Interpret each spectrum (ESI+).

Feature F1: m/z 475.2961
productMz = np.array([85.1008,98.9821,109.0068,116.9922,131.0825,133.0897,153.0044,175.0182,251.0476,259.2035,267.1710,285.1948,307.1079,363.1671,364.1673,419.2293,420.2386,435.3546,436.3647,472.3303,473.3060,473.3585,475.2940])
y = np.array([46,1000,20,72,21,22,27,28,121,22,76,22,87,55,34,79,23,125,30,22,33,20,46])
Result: Best ion formula, uncertain: C28H44O4P+. A better scan would help confirm this. Some main peaks are unassigned, so the spectrum may be mixed. Observed at 9.0 min.

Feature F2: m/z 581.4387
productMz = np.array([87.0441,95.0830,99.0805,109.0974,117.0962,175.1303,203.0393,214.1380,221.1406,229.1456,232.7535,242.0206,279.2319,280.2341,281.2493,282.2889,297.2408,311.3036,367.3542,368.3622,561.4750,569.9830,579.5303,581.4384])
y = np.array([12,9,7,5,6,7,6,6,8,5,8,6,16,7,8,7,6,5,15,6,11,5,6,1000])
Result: The ion is C32H62NaO7+. This ion alone may not settle the call. Observed at 9.2 min.

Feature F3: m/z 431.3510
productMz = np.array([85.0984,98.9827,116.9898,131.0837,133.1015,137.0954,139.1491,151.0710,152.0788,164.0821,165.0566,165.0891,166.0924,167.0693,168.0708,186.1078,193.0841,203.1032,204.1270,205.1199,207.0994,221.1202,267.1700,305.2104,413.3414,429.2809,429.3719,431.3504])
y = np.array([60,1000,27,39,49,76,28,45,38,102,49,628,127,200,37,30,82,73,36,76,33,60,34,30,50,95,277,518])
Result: Best ion formula, uncertain: C28H47O3+. A better scan would help confirm this. Some main peaks are unassigned, so the spectrum may be mixed. Observed at 9.2 min.

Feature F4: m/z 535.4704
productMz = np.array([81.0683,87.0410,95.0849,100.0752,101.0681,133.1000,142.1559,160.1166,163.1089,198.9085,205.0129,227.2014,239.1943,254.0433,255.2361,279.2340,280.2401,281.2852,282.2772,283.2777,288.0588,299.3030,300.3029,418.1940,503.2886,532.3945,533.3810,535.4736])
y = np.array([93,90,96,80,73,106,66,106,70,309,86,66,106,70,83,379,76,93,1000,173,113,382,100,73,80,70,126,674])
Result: Best ion formula, uncertain: C34H63O4+. A better scan would help confirm this. Some main peaks are unassigned, so the spectrum may be mixed. Observed at 9.1 min.

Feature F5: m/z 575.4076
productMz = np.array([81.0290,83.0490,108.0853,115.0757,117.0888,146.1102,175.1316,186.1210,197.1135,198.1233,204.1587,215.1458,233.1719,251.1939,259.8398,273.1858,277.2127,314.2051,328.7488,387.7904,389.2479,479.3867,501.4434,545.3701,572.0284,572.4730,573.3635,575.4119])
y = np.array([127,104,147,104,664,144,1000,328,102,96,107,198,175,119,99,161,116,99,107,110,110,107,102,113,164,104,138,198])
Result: Low-mass fragments fit 115.0757 C6H11O2+. Formula: undetermined. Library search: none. Observed at 9.0 min.

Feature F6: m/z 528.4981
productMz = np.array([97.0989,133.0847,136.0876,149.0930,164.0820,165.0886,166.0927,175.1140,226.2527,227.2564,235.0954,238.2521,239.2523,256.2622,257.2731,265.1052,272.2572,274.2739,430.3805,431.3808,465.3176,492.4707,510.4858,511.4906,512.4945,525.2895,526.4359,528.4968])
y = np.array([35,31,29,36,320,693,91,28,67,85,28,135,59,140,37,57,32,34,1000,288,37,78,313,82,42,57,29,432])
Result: The ion is C32H66NO4+. A better scan would help confirm this. Some main peaks are unassigned, so the spectrum may be mixed. Observed at 9.2 min.

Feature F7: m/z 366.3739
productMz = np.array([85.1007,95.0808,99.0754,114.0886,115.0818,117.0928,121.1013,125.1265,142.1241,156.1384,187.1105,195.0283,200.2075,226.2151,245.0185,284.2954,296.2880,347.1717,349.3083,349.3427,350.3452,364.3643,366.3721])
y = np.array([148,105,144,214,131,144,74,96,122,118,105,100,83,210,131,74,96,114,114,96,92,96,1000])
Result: Best ion formula, uncertain: C24H48NO+. A better scan would help confirm this. Observed at 8.9 min.

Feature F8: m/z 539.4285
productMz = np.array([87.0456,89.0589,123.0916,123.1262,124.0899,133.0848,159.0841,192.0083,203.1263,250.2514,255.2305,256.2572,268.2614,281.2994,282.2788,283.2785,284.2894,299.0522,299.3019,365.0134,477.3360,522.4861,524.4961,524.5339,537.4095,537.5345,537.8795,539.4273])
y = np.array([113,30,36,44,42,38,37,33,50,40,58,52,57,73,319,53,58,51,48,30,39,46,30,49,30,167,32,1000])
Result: Best ion formula, uncertain: C32H59O6+. The call may need more than this one scan. Observed at 9.2 min.

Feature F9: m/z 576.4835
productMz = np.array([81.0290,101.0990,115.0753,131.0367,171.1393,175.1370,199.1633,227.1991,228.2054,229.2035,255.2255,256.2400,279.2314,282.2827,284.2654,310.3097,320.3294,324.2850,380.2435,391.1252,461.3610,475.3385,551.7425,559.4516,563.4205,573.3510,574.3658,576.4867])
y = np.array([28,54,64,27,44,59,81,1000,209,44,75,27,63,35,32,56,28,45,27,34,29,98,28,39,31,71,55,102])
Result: Ion C32H66NO7+, likely [M+NH4]+ of C32H62O7; structure open. A better scan would help confirm this. Observed at 9.2 min.
Chance of each structure for C32H62O7 [M+NH4]+: 24% CCCCCCCCCCCC(=O)OCCOCCOCCOCCOC(=O)CCCCCCCCCCC | 76% something else
Peaks: 576.4867 C32H66NO7+ precursor | 310.3097 C20H40NO+ | 279.2314 C18H31O2+ | 227.1991 C14H27O2+ | 115.0753 C6H11O2+

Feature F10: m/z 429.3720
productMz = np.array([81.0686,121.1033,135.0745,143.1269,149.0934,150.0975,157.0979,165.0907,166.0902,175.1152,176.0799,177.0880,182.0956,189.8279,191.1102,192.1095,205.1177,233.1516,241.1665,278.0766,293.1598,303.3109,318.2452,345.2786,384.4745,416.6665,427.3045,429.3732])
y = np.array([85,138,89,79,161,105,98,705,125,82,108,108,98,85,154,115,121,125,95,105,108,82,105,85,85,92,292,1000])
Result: The ion is C29H49O2+. Observed at 9.1 min.

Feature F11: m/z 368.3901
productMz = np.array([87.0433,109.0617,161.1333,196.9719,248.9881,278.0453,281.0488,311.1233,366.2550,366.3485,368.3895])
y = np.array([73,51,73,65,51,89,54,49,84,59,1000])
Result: Best ion formula, uncertain: C24H50NO+. A better scan would help confirm this. Observed at 8.9 min.

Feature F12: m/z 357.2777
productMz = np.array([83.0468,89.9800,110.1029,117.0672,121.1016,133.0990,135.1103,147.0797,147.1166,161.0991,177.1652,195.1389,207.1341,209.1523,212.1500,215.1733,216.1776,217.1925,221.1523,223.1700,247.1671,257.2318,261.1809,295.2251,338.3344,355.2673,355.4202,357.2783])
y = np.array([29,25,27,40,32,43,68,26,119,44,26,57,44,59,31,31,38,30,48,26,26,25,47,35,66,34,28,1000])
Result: The ion is C24H37O2+. A better scan would help confirm this. Observed at 8.9 min.

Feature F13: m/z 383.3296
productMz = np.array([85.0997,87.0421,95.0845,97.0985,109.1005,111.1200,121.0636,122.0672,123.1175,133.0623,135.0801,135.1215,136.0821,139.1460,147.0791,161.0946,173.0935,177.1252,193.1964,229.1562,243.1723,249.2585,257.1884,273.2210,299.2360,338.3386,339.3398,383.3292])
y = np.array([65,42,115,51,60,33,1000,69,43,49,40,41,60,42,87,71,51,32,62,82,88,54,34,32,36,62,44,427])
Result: Best ion formula, uncertain: C27H43O+. A better scan would help confirm this. Observed at 9.0 min.
Chance of each structure for C27H42O [M+H]+: 10% CC(C)CCCC(C)C1CCC2C3CC=C4C(=O)C=CCC4(C)C3CCC12C | 8% CC(C)CCCC(C)C1CCC2C3CCC4=CC=CC(=O)C4(C)C3CCC12C | 8% Cc1cc(O)cc2c1C1CCC3(C)C(C(C)CCCC(C)C)CCC3C1CC2 | 6% CC(C)CCCC(C)C1CCC2C3CCC4=CC(=O)C=CC4(C)C3CCC12C | 68% something else
Peaks: 383.3292 C27H43O+ precursor | 249.2585 C18H33+ | 123.1175 C9H15+ | 121.0636 C8H9O+ | 109.1005 C8H13+ | 95.0845 C7H11+

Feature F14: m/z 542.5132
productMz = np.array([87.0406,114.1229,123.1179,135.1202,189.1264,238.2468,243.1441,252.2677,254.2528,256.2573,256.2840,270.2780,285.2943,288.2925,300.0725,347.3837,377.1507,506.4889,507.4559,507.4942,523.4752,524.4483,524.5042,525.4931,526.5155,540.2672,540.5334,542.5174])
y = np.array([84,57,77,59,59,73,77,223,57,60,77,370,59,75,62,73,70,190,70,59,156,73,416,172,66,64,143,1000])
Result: Losses from the precursor: 2 H2O to 506.4889. Formula candidates: C33H68NO4+ (score 0.77, explains 29%). The first would be C33H67NO4 as [M+H]+. If C33H68NO4+: assigned ions: 524.5042 C33H66NO3+, 270.2780 C17H36NO+, 252.2677 C17H34N+, 189.1264 C13H17O+. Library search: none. Observed at 9.0 min.

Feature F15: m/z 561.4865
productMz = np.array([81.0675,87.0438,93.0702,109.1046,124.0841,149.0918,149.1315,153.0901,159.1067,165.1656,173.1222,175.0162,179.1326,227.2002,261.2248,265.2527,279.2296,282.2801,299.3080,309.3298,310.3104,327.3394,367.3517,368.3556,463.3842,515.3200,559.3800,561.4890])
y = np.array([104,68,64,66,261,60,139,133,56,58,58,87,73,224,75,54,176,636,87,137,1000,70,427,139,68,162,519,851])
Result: Best ion formula, uncertain: C36H65O4+. A better scan would help confirm this. Observed at 9.1 min.

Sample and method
Sample origin: Homo sapiens
Mass spectrometer: maXis impact HD
Method: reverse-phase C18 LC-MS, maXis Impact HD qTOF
Material: stool (fecal swab)
Extract: 90% ethanol-water
Project: American Gut Phase 1 - Metabolomics
